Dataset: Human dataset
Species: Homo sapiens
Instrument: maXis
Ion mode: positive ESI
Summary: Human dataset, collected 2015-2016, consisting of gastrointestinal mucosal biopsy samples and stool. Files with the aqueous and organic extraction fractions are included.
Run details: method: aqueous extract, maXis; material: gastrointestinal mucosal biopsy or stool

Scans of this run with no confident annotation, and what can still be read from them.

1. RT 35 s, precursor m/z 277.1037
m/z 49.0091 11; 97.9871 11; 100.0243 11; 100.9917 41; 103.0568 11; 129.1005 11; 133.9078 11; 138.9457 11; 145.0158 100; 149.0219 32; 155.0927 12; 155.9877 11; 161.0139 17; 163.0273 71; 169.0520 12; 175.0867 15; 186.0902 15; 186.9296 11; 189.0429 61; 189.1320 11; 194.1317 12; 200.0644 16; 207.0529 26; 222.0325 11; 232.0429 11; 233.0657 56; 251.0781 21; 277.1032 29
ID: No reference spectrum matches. Formula: undetermined.

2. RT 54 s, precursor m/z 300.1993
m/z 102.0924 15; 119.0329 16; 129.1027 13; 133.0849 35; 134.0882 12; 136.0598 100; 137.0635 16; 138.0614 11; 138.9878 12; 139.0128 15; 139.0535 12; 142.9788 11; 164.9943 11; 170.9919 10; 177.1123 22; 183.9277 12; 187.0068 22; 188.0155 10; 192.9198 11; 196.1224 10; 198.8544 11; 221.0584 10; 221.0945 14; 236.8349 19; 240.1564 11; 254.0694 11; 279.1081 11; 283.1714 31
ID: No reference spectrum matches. Formula: undetermined. Precursor loses NH3 to 283.1714. By mass alone: 129.1027 C6H13N2O+.

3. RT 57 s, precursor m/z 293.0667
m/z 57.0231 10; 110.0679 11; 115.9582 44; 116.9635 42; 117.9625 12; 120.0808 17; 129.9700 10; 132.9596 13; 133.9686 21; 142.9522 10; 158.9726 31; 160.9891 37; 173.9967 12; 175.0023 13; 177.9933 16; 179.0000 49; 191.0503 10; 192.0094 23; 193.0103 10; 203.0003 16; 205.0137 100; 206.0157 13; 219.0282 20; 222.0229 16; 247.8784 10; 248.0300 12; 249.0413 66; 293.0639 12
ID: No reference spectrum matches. Formula: undetermined. By mass alone: 120.0808 C8H10N+.
